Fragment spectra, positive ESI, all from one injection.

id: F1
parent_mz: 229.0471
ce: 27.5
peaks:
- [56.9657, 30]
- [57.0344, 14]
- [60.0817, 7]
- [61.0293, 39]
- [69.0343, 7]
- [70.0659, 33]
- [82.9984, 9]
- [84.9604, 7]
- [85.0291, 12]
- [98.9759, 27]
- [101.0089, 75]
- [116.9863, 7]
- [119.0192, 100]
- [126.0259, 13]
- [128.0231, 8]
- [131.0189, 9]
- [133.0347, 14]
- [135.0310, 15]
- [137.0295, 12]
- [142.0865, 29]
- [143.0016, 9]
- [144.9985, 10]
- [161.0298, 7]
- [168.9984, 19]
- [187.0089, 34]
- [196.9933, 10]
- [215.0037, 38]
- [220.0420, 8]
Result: No confident formula. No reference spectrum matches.

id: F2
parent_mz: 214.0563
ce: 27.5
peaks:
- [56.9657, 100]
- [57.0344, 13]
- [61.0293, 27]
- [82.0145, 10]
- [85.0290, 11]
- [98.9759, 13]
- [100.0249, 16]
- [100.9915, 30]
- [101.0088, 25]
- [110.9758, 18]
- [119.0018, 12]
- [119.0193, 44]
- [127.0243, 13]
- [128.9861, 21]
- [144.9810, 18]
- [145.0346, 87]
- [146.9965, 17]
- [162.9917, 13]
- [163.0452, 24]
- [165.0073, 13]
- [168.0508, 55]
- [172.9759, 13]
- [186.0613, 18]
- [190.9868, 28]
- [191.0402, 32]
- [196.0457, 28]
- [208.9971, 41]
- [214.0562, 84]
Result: Neutral losses: H2O to 196.0457, CO to 186.0613, CH2O2 to 168.0508, C5H8O4 to 82.0145. No confident formula. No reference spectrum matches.

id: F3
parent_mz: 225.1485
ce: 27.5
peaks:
- [55.0551, 15, "C4H7+"]
- [67.0551, 21, "C5H7+"]
- [69.0707, 72, "C5H9+"]
- [81.0706, 24, "C6H9+"]
- [83.0498, 15, "C5H7O+"]
- [83.0863, 12, "C6H11+"]
- [93.0704, 13, "C7H9+"]
- [95.0861, 100, "C7H11+"]
- [105.0703, 17, "C8H9+"]
- [107.0860, 26, "C8H11+"]
- [109.0652, 11, "C7H9O+"]
- [109.1016, 19, "C8H13+"]
- [111.0809, 28, "C7H11O+"]
- [119.0859, 29, "C9H11+"]
- [121.1016, 29, "C9H13+"]
- [123.0807, 58, "C8H11O+"]
- [123.1170, 11, "C9H15+"]
- [133.1013, 10, "C10H13+ (C3H8O3 lost)"]
- [135.0807, 10, "C9H11O+ (C4H10O2 lost)"]
- [135.1170, 19, "C10H15+ (C3H6O3 lost)"]
- [137.1327, 25, "C10H17+ (C3H4O3 lost)"]
- [147.1169, 26, "C11H15+ (C2H6O3 lost)"]
- [151.0755, 13, "C9H11O2+ (C4H10O lost)"]
- [161.1327, 31, "C12H17+ (CH2O2 + H2O lost)"]
- [179.1432, 50, "C12H19O+ (CH2O2 lost)"]
- [189.1275, 31, "C13H17O+ (2 H2O lost)"]
- [207.1381, 82, "C13H19O2+ (H2O lost)"]
- [225.1487, 21, "precursor"]
Result: Ion C13H21O3+, likely [M+H]+ of C13H20O3; structure open. (p = 0.72).

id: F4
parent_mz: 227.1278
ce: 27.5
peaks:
- [55.0551, 13, "C4H7+"]
- [67.0551, 31, "C5H7+"]
- [69.0707, 20, "C5H9+"]
- [71.0500, 19, "C4H7O+"]
- [79.0550, 33, "C6H7+"]
- [81.0706, 17, "C6H9+"]
- [85.0655, 100, "C5H9O+"]
- [91.0549, 18, "C7H7+"]
- [93.0705, 30, "C7H9+"]
- [95.0497, 18, "C6H7O+"]
- [95.0861, 18, "C7H11+"]
- [100.1125, 12]
- [105.0704, 23, "C8H9+"]
- [107.0860, 46, "C8H11+"]
- [111.0445, 13, "C6H7O2+"]
- [119.0860, 16, "C9H11+"]
- [121.0652, 17, "C8H9O+"]
- [121.1015, 25, "C9H13+"]
- [131.0858, 54, "C10H11+ (C2H8O4 lost)"]
- [145.1013, 29, "C11H13+ (CH6O4 lost)"]
- [149.0963, 60, "C10H13O+ (C2H6O3 lost)"]
- [163.1117, 28, "C11H15O+ (CH2O2 + H2O lost)"]
- [167.1070, 30, "C10H15O2+ (C2H4O2 lost)"]
- [169.0862, 21, "C9H13O3+ (C3H6O lost)"]
- [183.0653, 17, "C9H11O4+ (C3H8 lost)"]
- [191.1068, 58, "C12H15O2+ (2 H2O lost)"]
- [209.1172, 58, "C12H17O3+ (H2O lost)"]
- [227.1279, 36, "precursor"]
Result: [M+H]+ of C12H18O4, probably 12-hydroxyjasmonic acid, O=C(O)CC1CCC(=O)C1CC=CCCO. Likely class: Fatty Acyls. (p = 0.86).
Structure candidates for C12H18O4 [M+H]+, most likely first: 12-hydroxyjasmonic acid, O=C(O)CC1CCC(=O)C1CC=CCCO 86%; 5-[2-(5-acetyloxolan-2-yl)ethyl]oxolan-2-one, CC(=O)C1CCC(CCC2CCC(=O)O2)O1 3%; other 11%

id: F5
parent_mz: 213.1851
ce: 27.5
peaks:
- [55.0552, 16, "C4H7+"]
- [67.0550, 4, "C5H7+"]
- [69.0707, 17, "C5H9+"]
- [71.0499, 5, "C4H7O+"]
- [79.0548, 5, "C6H7+"]
- [81.0706, 18, "C6H9+"]
- [83.0863, 12, "C6H11+"]
- [85.0653, 5, "C5H9O+"]
- [91.0548, 5, "C7H7+"]
- [93.0706, 16, "C7H9+"]
- [95.0861, 31, "C7H11+"]
- [97.1019, 12, "C7H13+"]
- [99.0810, 26, "C6H11O+"]
- [105.0704, 5, "C8H9+"]
- [107.0496, 4]
- [107.0861, 35, "C8H11+"]
- [109.1016, 7, "C8H13+"]
- [111.0809, 10, "C7H11O+"]
- [113.0964, 4, "C7H13O+"]
- [121.1015, 59]
- [125.0965, 10, "C8H13O+ (C5H12O lost)"]
- [135.1172, 13, "C10H15+ (C3H10O2 lost)"]
- [137.1326, 7, "C10H17+ (C3H8O2 lost)"]
- [149.1325, 4, "C11H17+ (C2H8O2 lost)"]
- [167.0710, 7]
- [177.1640, 100, "C13H21+ (2 H2O lost)"]
- [195.1744, 12, "C13H23O+ (H2O lost)"]
- [213.1850, 6, "precursor"]
Result: Ion C13H25O2+, likely [M+H]+ of C13H24O2; structure open. (p = 0.88).

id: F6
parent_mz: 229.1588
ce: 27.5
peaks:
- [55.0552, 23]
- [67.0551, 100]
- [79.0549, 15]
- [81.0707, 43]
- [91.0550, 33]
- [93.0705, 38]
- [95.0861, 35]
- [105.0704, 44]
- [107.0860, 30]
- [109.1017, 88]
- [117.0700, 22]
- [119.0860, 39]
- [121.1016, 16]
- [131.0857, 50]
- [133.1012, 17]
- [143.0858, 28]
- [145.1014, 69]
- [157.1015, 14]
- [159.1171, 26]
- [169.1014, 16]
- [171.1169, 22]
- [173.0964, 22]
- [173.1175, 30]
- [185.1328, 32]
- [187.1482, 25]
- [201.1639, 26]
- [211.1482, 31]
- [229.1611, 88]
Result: Neutral losses: H2O to 211.1482, CO to 201.1639, C2H2O to 187.1482, C4H8 to 173.0964. Small ions: 171.1169 C13H15+, 169.1014 C13H13+, 159.1171 C12H15+, 157.1015 C12H13+, 145.1014 C11H13+, 143.0858 C11H11+, 133.1012 C10H13+, 131.0857 C10H11+, 121.1016 C9H13+, 119.0860 C9H11+, 117.0700 C9H9+, 109.1017 C8H13+, 107.0860 C8H11+, 105.0704 C8H9+, 95.0861 C7H11+, 93.0705 C7H9+. No confident formula. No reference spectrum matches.

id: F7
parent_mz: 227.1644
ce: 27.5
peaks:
- [55.0552, 18, "C4H7+"]
- [67.0552, 23, "C5H7+"]
- [69.0708, 31, "C5H9+"]
- [79.0550, 22, "C6H7+"]
- [81.0706, 50, "C6H9+"]
- [85.0655, 46, "C5H9O+"]
- [87.0448, 20, "C4H7O2+"]
- [91.0548, 20, "C7H7+"]
- [93.0705, 35, "C7H9+"]
- [95.0861, 31, "C7H11+"]
- [97.0655, 16, "C6H9O+"]
- [105.0704, 25, "C8H9+"]
- [107.0860, 48, "C8H11+"]
- [109.1017, 19, "C8H13+"]
- [119.0859, 17, "C9H11+"]
- [121.1015, 29, "C9H13+"]
- [123.1171, 100, "C9H15+"]
- [131.0858, 38, "C10H11+ (C3H12O3 lost)"]
- [133.1013, 20, "C10H13+ (C3H10O3 lost)"]
- [135.1169, 18, "C10H15+ (C3H8O3 lost)"]
- [145.1014, 18, "C11H13+ (C2H10O3 lost)"]
- [149.0964, 28, "C10H13O+ (C3H10O2 lost)"]
- [149.1326, 18, "C11H17+ (C2H6O3 lost)"]
- [173.1327, 21, "C13H17+ (3 H2O lost)"]
- [191.1071, 22]
- [191.1427, 16, "C13H19O+ (2 H2O lost)"]
- [209.1178, 24]
- [227.1639, 93, "precursor"]
Result: Ion C13H23O3+, likely [M+H]+ of C13H22O3; structure open. (p = 0.88).

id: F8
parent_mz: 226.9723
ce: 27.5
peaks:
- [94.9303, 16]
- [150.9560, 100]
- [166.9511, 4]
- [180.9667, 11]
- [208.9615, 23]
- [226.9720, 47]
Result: Likely inorganic or metal-containing ion. (p = 0.80).

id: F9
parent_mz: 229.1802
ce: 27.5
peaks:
- [55.0552, 49, "C4H7+"]
- [67.0552, 24, "C5H7+"]
- [69.0343, 15, "C4H5O+"]
- [69.0708, 16, "C5H9+"]
- [81.0707, 26, "C6H9+"]
- [83.0499, 51, "C5H7O+"]
- [83.0863, 37, "C6H11+"]
- [85.0656, 22, "C5H9O+"]
- [93.0706, 17, "C7H9+"]
- [95.0862, 19, "C7H11+"]
- [98.9760, 12]
- [99.0811, 17, "C6H11O+"]
- [107.0861, 32, "C8H11+"]
- [109.1017, 79, "C8H13+"]
- [121.1016, 11, "C9H13+"]
- [123.1172, 41, "C9H15+"]
- [125.0964, 19, "C8H13O+"]
- [127.1120, 32, "C8H15O+"]
- [135.1171, 24, "C10H15+ (C3H10O3 lost)"]
- [149.1327, 16, "C11H17+ (C2H8O3 lost)"]
- [151.1121, 13, "C10H15O+ (C3H10O2 lost)"]
- [167.1434, 41, "C11H19O+ (C2H6O2 lost)"]
- [169.1226, 44, "C10H17O2+ (C3H8O lost)"]
- [175.1486, 13, "C13H19+ (3 H2O lost)"]
- [185.1541, 15, "C11H21O2+ (C2H4O lost)"]
- [193.1588, 19, "C13H21O+ (2 H2O lost)"]
- [211.1695, 100, "C13H23O2+ (H2O lost)"]
- [229.1796, 19, "precursor"]
Result: Ion C13H25O3+, likely [M+H]+ of C13H24O3; structure open. (p = 0.86).

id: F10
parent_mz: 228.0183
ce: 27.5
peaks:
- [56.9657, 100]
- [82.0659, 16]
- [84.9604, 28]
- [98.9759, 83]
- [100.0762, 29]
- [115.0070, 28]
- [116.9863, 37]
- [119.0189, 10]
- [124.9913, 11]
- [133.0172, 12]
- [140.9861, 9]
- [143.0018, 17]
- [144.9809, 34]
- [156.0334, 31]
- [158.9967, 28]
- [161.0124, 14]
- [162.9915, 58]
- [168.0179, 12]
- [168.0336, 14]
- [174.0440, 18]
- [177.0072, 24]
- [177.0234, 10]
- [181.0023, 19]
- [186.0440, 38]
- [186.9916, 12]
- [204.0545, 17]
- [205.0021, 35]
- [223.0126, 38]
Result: Neutral losses: C5H7NO3 to 98.9759. No confident formula. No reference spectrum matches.

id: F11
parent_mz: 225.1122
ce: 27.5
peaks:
- [55.0551, 3, "C4H7+"]
- [57.0708, 3, "C4H9+"]
- [67.0550, 2]
- [68.9978, 2, "C3HO2+"]
- [71.0864, 5, "C5H11+"]
- [79.0549, 4, "C6H7+"]
- [81.0706, 14, "C6H9+"]
- [91.0551, 2]
- [95.0861, 7, "C7H11+"]
- [99.0811, 3, "C6H11O+"]
- [101.9502, 2]
- [109.0655, 2]
- [119.0496, 3, "C8H7O+"]
- [123.0443, 14, "C7H7O2+"]
- [123.0806, 4, "C8H11O+"]
- [127.0392, 7, "C6H7O3+ (C6H10O lost)"]
- [137.0598, 13, "C8H9O2+ (C4H8O2 lost)"]
- [137.0968, 2]
- [139.0390, 54, "C7H7O3+ (C5H10O lost)"]
- [141.0910, 13, "C8H13O2+ (C4H4O2 lost)"]
- [151.0388, 5, "C8H7O3+ (C4H10O lost)"]
- [153.0175, 2]
- [153.0548, 5, "C8H9O3+ (C4H8O lost)"]
- [155.0340, 43, "C7H7O4+ (C5H10 lost)"]
- [165.0548, 21, "C9H9O3+ (C3H8O lost)"]
- [207.1016, 10, "C12H15O3+ (H2O lost)"]
- [207.1371, 2]
- [225.1121, 100, "precursor"]
Result: [M+H]+ of C12H16O4; best candidate, uncertain: 2,4,6-trihydroxyphenylhexan-1-one, CCCCCC(=O)c1c(O)cc(O)cc1O. Likely class: Organooxygen compounds. (p = 0.59).
Structure candidates for C12H16O4 [M+H]+, most likely first: 2,4,6-trihydroxyphenylhexan-1-one, CCCCCC(=O)c1c(O)cc(O)cc1O 59%; other 41%

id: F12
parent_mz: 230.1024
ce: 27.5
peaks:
- [69.0707, 98, "C5H9+"]
- [74.0245, 21, "C2H4NO2+"]
- [88.0400, 48, "C3H6NO2+"]
- [91.0549, 9, "C7H7+"]
- [97.0654, 5, "C6H9O+"]
- [116.0347, 23, "C4H6NO3+"]
- [119.0495, 14, "C8H7O+"]
- [124.9913, 8]
- [128.0710, 3]
- [134.0450, 100, "C4H8NO4+ (C6H8O lost)"]
- [140.1437, 4]
- [143.0018, 14]
- [147.0442, 55, "C9H7O2+ (CH9NO3 lost)"]
- [161.0124, 9]
- [166.0863, 9, "C9H12NO2+ (CH2O2 + H2O lost)"]
- [184.0967, 8, "C9H14NO3+ (CH2O2 lost)"]
- [185.0121, 6]
- [186.1488, 7]
- [203.0228, 3]
- [212.0918, 8, "C10H14NO4+ (H2O lost)"]
- [230.1025, 68, "precursor"]
Result: Ion C10H16NO5+, likely [M+H]+ of C10H15NO5; structure open. Likely class: Carboxylic acids and derivatives. (p = 0.89).
Structure candidates for C10H15NO5 [M+H]+, most likely first: 2-(cyclopentanecarbonylamino)butanedioic acid, O=C(O)CC(NC(=O)C1CCCC1)C(=O)O 12%; CCCC=CC(=O)NC(CC(=O)O)C(=O)O (in silico) 11%; other 77%

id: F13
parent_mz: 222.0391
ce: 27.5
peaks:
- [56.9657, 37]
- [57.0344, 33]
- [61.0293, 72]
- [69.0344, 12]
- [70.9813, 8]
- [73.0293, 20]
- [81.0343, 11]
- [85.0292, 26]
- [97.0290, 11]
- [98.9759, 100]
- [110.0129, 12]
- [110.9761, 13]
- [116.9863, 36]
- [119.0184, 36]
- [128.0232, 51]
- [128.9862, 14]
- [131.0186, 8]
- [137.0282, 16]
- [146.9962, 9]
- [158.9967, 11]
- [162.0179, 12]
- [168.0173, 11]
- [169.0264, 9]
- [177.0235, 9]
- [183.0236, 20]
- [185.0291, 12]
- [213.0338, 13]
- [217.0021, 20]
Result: Neutral losses: C2H4O2 to 162.0179. Small ions: 97.0290 C5H5O2+. No confident formula. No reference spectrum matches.

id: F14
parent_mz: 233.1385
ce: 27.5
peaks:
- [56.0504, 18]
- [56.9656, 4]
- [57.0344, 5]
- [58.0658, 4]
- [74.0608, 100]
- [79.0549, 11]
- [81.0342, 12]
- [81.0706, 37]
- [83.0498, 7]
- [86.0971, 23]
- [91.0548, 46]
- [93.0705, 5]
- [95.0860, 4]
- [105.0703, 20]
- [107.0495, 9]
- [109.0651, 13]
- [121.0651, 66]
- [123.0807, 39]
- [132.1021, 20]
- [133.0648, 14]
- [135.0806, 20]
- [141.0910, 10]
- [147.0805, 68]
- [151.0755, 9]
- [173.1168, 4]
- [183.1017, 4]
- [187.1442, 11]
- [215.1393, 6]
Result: Small ions: 141.0910 C8H13O2+, 86.0971 C5H12N+, 83.0498 C5H7O+. No confident formula. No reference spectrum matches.

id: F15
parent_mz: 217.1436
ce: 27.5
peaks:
- [55.0552, 18, "C4H7+"]
- [59.0501, 4, "C3H7O+"]
- [71.0500, 6, "C4H7O+"]
- [79.0550, 20, "C6H7+"]
- [81.0342, 7, "C5H5O+"]
- [81.0706, 5, "C6H9+"]
- [83.0499, 30, "C5H7O+"]
- [87.0447, 4, "C4H7O2+"]
- [89.0604, 9, "C4H9O2+"]
- [91.0549, 10, "C7H7+"]
- [93.0705, 4, "C7H9+"]
- [101.0603, 13, "C5H9O2+"]
- [105.0704, 5, "C8H9+"]
- [107.0497, 17, "C7H7O+"]
- [107.0860, 18, "C8H11+"]
- [109.0653, 8, "C7H9O+"]
- [111.0445, 51, "C6H7O2+"]
- [113.0601, 4, "C6H9O2+"]
- [121.0651, 100, "C8H9O+ (C3H12O3 lost)"]
- [127.0757, 15, "C7H11O2+ (C4H10O2 lost)"]
- [129.0548, 8, "C6H9O3+ (C5H12O lost)"]
- [135.0807, 45, "C9H11O+ (C2H10O3 lost)"]
- [149.0963, 39, "C10H13O+ (CH8O3 lost)"]
- [153.0911, 12, "C9H13O2+ (C2H8O2 lost)"]
- [155.0704, 55, "C8H11O3+ (C3H10O lost)"]
- [167.1066, 4]
- [173.0812, 41, "C8H13O4+ (C3H8 lost)"]
- [199.0965, 5]
Result: Ion C11H21O4+, likely [M+H]+ of C11H20O4; structure open. (p = 0.85).

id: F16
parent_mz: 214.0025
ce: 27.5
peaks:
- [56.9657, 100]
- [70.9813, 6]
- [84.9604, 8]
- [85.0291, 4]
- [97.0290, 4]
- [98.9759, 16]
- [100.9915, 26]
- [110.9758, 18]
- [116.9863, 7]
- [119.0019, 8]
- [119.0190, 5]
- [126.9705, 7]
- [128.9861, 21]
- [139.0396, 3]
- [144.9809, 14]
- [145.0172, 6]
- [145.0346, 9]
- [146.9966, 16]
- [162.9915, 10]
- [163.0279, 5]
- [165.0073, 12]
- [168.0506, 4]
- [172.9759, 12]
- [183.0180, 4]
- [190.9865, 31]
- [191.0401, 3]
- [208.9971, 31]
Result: Probably not a sample metabolite as such: calcium adduct ion, CaC6H8NO5+. (p = 0.94).

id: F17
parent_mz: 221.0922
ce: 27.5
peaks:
- [130.0653, 47, "C9H8N+ (C2H5NO3 lost)"]
- [132.0446, 35, "C8H6NO+ (C3H7NO2 lost)"]
- [157.0762, 23, "C10H9N2+ (CH2O2 + H2O lost)"]
- [158.0602, 70, "C10H8NO+ (CH5NO2 lost)"]
- [175.0868, 100, "C10H11N2O+ (CH2O2 lost)"]
- [204.0658, 5, "C11H10NO3+ (NH3 lost)"]
- [221.0923, 33, "precursor"]
Result: [M+H]+ of C11H12N2O3; best candidate, uncertain: Oxindolylalanine, NC(CC1C(=O)Nc2ccccc21)C(=O)O. (p = 0.64).
Structure candidates for C11H12N2O3 [M+H]+, most likely first: Oxindolylalanine, NC(CC1C(=O)Nc2ccccc21)C(=O)O 64%; O=C(O)C1CC2c3ccccc3NOC2N1 4%; 2-(3-amino-2-oxo-3,4-dihydro-1H-quinolin-4-yl)acetic acid, NC1C(=O)Nc2ccccc2C1CC(=O)O 4%; O=C(O)C1CC2(O)c3ccccc3NC2N1 3%; other 25%

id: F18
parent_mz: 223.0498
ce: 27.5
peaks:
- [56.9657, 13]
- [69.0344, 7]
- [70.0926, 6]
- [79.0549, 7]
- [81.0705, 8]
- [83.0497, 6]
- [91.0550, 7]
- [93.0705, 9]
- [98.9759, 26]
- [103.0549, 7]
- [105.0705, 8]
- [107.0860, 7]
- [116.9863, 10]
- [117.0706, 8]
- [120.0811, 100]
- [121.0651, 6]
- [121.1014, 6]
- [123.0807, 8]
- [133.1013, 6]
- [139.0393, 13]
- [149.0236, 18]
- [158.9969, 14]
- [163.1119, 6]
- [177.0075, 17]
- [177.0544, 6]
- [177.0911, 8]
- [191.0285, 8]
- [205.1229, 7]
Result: Neutral losses: C2H6O to 177.0075. Small ions: 103.0549 C8H7+, 83.0497 C5H7O+. No confident formula. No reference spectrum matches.

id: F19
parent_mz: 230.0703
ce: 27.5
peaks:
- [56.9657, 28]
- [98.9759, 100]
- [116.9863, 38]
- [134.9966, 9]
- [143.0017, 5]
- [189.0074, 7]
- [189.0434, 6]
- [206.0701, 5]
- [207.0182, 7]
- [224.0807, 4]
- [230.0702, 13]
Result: Probably not a sample metabolite as such: calcium adduct ion, CaC8H16NO4+. (p = 0.90).

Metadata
Study organism: Biancaea decapetala
Instrument: Q Exactive
Title: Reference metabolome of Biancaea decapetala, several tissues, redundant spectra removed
